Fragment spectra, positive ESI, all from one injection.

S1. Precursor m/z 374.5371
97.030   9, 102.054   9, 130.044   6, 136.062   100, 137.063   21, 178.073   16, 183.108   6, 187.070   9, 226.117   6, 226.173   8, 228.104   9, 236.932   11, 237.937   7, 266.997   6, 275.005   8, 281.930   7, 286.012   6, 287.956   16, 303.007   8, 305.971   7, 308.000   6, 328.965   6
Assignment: By mass alone: 102.054 C4H8NO2+, 97.030 C5H5O2+. Retention time: 487 s.

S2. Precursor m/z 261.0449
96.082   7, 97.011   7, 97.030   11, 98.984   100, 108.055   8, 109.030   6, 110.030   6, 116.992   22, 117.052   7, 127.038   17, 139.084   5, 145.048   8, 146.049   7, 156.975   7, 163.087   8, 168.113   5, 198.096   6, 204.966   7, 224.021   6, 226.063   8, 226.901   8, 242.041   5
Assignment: By mass alone: 97.030 C5H5O2+. Retention time: 444 s.

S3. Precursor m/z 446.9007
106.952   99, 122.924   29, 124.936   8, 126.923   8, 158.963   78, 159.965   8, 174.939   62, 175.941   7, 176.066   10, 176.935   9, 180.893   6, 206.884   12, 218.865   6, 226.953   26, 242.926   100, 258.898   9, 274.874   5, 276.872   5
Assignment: Likely inorganic or metal-containing ion. Retention time: 70 s.

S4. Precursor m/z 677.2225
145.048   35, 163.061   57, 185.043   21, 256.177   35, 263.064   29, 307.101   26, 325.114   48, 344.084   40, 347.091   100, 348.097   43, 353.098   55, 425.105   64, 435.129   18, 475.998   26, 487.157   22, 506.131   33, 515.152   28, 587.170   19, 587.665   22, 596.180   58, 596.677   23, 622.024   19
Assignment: Formula candidates: C34H38NaO13+ (score 0.09, explains 92%). Retention time: 456 s.

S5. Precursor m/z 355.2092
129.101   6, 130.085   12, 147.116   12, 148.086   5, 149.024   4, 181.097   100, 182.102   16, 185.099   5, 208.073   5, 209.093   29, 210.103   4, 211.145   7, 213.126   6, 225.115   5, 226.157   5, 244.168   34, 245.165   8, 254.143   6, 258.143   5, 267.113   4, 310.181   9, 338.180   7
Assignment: No annotation. Retention time: 295 s.

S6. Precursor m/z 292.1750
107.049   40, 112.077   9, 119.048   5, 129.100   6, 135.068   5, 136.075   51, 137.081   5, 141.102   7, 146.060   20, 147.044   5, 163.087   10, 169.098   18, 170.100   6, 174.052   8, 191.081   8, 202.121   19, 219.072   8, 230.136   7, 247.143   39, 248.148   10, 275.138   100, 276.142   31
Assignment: Formula candidates: C13H26NO6+ (score 0.44, explains 78%). Retention time: 264 s.

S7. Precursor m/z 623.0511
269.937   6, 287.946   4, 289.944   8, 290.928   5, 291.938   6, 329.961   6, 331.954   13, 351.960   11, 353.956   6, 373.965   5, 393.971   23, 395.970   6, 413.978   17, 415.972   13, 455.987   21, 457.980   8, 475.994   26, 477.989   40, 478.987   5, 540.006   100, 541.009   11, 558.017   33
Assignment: Formula candidates: C17H25N2O19P2+ (score 0.08, explains 100%). Retention time: 375 s.

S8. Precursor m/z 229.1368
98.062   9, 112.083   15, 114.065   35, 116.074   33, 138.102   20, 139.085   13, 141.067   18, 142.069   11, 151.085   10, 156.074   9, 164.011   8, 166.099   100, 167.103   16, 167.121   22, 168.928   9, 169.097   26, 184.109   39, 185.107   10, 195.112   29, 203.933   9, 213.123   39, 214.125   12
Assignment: By mass alone: 98.062 C5H8NO+. Retention time: 83 s.

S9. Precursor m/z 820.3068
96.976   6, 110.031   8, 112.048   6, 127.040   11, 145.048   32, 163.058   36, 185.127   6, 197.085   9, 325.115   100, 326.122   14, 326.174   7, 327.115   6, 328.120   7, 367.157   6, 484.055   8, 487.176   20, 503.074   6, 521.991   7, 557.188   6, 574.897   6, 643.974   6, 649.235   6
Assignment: Best ion formula, uncertain: C32H54NO23+. Retention time: 227 s.
Annotated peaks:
  127.040 = C6H7O3+
  145.048 = C6H9O4+
  325.115 = C12H21O10+
  326.122 = C15H20NO7+
  326.174 = C20H24NO3+
  327.115 = C26H15+
  328.120 = C18H18NO5+
  484.055 = C15H18NO17+
  487.176 = C22H31O12+
  503.074 = C12H23O21+
  521.991 = C12H12NO22+
  557.188 = C18H37O19+
  649.235 = C21H45O22+

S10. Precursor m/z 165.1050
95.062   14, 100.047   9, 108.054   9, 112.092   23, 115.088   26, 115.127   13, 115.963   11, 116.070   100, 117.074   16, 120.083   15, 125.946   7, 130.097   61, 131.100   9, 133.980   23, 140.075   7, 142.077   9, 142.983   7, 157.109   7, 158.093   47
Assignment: Precursor loses CH3NO to 120.083. Retention time: 87 s.

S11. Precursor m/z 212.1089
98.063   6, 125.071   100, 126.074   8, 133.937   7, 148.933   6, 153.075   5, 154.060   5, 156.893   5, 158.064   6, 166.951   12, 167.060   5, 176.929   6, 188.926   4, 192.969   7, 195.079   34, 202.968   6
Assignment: Formula candidates: C6H18N3O3S+ (score 0.13, explains 36%). Retention time: 351 s.

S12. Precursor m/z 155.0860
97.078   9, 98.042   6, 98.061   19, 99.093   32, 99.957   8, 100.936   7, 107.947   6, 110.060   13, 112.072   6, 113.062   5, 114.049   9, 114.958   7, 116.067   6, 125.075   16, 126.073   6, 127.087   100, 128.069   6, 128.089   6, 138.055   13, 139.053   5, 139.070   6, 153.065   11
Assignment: Precursor loses CH2O to 125.075. Retention time: 396 s.

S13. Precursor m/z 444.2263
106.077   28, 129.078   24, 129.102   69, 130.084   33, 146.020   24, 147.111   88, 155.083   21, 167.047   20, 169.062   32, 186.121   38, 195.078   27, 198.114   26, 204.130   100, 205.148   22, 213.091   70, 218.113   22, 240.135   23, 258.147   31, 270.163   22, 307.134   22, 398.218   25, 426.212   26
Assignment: Precursor loses H2O to 426.212, CH2O2 to 398.218. By mass alone: 147.111 C6H15N2O2+. Formula candidates: C19H34N5O5S+ (score 0.09, explains 100%). Retention time: 163 s.

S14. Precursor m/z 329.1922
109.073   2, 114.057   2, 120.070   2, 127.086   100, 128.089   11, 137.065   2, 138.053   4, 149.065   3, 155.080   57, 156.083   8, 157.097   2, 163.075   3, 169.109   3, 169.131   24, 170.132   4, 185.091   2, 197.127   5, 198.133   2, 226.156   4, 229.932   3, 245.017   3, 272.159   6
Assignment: Best ion formula, uncertain: C13H25N6O4+. Retention time: 452 s.
Annotated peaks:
  127.086 = C6H11N2O+
  197.127 = C10H17N2O2+
  226.156 = C11H20N3O2+
  272.159 = C12H22N3O4+
Structure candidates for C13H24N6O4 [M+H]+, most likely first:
  NCCC(NC(=O)C1CCCN1C(=O)CN)C(=O)NCC(N)=O (in silico): 0.11
  H-Gly-Pro-Arg-OH, NCC(=O)N1CCCC1C(=O)NC(CCCN=C(N)N)C(=O)O: 0.07
  other: 0.82

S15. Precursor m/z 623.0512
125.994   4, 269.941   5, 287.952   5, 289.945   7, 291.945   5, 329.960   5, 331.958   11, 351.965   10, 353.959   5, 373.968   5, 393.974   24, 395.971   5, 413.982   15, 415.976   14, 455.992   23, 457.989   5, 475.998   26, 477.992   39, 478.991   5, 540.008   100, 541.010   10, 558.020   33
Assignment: Formula candidates: C17H25N2O19P2+ (score 0.11, explains 100%). Retention time: 466 s.

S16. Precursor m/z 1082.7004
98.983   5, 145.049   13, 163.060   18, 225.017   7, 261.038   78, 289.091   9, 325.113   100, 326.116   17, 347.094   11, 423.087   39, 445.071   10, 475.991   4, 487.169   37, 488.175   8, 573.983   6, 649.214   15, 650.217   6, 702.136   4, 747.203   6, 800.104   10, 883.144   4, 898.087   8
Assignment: Best ion formula, uncertain: C58H100NO17+. Retention time: 434 s.
Annotated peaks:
  145.049 = C6H9O4+
  163.060 = C6H11O5+
  261.038 = C13H9O6+
  289.091 = C12H17O8+
  325.113 = C12H21O10+

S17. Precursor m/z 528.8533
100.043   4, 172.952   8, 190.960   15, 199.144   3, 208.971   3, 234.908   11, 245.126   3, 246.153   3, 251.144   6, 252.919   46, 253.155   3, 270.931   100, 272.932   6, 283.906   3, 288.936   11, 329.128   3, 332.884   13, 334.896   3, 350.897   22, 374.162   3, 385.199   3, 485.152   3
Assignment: Likely inorganic or metal-containing ion. Retention time: 344 s.

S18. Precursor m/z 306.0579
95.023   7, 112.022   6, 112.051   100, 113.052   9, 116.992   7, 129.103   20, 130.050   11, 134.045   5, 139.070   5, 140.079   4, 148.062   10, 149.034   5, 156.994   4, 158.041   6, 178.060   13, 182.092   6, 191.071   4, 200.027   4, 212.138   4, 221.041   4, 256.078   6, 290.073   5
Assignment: Formula candidates: C10H16N3O4S2+ (score 0.11, explains 84%). Retention time: 195 s.

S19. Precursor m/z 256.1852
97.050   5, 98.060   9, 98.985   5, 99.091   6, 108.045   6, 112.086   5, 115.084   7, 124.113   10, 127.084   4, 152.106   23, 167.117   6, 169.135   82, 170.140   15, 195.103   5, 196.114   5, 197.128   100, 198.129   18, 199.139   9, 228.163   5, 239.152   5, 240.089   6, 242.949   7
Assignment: By mass alone: 124.113 C8H14N+, 99.091 C5H11N2+. Retention time: 478 s.

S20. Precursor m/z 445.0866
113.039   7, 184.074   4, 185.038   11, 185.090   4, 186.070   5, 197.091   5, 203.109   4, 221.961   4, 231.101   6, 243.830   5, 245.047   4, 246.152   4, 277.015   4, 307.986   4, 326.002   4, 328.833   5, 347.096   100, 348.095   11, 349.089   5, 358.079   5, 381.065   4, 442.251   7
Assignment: Unassigned. Retention time: 475 s.

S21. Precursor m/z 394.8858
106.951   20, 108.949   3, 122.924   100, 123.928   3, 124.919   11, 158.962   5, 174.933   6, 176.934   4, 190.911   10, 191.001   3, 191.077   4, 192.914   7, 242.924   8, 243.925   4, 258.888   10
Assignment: Likely inorganic or metal-containing ion. Retention time: 70 s.

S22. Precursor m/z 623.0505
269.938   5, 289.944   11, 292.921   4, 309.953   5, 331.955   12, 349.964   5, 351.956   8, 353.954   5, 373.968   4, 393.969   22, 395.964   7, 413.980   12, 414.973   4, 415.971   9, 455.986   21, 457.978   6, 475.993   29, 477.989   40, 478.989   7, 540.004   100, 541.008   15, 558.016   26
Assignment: Formula candidates: C17H25N2O19P2+ (score 0.13, explains 100%). Retention time: 65 s.

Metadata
Source given for the study: Colostethus panamansis
Acquired on: maXis
Sample metadata: extract: ethyl acetate; setting: ventral skin; medium: R2A broth
Dataset: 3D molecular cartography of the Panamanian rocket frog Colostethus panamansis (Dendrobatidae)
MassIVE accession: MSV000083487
